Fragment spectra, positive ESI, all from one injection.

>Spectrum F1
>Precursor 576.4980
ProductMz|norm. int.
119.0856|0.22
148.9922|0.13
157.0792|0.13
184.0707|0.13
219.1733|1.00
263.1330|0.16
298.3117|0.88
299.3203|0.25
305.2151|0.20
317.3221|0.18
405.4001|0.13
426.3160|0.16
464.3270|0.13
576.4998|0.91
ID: Peaks explained: 298.3117 C19H40NO+, 219.1733 C15H23O+. Ion formula probably C36H66NO4+. (p = 0.54). It comes off at 474 s.

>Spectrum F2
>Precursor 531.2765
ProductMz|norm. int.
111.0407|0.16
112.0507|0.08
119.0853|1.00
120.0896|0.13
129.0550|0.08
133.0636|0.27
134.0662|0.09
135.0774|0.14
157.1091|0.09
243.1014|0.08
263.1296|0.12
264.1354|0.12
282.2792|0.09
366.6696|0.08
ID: Low-mass fragments fit 129.0550 C6H9O3+, 119.0853 C9H11+. It comes off at 474 s.

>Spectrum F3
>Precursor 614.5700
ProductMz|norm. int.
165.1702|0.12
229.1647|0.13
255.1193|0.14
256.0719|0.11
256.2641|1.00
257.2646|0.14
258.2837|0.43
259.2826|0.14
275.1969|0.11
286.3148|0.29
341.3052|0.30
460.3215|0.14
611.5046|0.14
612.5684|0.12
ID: Fragments: 341.3052 C21H41O3+, 256.2641 C16H34NO+. Ion formula probably C37H76NO5+. Much of the strong signal is not assigned to this ion. It comes off at 506 s.

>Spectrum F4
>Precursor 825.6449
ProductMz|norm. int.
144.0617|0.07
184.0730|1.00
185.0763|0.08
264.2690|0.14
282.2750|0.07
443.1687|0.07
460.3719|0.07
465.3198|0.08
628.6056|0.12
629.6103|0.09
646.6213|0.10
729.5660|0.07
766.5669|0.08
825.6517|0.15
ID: Assigned ions: 646.6213 C39H85NO3P+, 264.2690 C18H34N+, 184.0730 C5H15NO4P+. Ion formula probably C47H90N2O7P+. It comes off at 507 s.

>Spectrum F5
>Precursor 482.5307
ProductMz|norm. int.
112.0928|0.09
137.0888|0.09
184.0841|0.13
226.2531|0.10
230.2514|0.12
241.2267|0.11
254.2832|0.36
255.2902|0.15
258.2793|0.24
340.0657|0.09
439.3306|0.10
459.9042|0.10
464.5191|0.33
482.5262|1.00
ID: Tentative formulas, best first: C32H68NO+ (38% of fragment height). The first would be C32H67NO as [M+H]+. If C32H68NO+: peaks explained: 464.5191 C32H66N+, 254.2832 C17H36N+. Neutral losses: H2O to 464.5191. It comes off at 488 s.

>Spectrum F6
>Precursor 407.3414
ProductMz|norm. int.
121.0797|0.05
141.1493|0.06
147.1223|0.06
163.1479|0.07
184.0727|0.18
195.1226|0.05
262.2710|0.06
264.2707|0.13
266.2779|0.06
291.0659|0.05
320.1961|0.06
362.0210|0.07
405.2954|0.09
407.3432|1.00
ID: Low-mass fragments fit 163.1479 C12H19+. It comes off at 467 s.

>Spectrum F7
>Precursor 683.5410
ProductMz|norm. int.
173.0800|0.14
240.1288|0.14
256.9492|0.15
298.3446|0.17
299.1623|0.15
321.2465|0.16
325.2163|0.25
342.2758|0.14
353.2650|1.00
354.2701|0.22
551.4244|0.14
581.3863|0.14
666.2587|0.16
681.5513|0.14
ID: Ion formula probably C38H76NaO8+. This scan alone may not settle the call. Much of the strong signal is not assigned to this ion. It comes off at 455 s.

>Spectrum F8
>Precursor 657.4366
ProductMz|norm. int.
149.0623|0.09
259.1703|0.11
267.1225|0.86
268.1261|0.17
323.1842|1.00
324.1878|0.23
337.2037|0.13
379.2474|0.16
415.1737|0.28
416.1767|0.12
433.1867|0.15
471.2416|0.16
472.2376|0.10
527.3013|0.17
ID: Fragment formulas: 323.1842 C18H27O5+, 267.1225 C14H19O5+. [M+H]+ of C39H60O8; a weak lead is CC(C)(C)c1cc(CCC(=O)OCC(CO)(CO)COC(=O)CCc2cc(C(C)(C)C)c(O)c(C(C)(C)C)c2)cc(C(C)(C)C)c1O or something close to it. (p = 0.52). It comes off at 471 s.
Chance of each structure for C39H60O8 [M+H]+: 37% CC(C)(C)c1cc(CCC(=O)OCC(CO)(CO)COC(=O)CCc2cc(C(C)(C)C)c(O)c(C(C)(C)C)c2)cc(C(C)(C)C)c1O | 7% CC(C)(C)c1cc(CCC(=O)OCC(C)(COC(=O)CCc2cc(C(C)(C)C)c(O)c(C(C)(C)C)c2)C(O)O)cc(C(C)(C)C)c1O | 56% other

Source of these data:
Source given for the study: Pseudomonas aeruginosa group
Mass spectrometer: maXis
This injection: setting: pH 7.5; health: cystic fibrosis; material: sputum culture in artificial CF medium
Dataset: WinCF pH Experiments
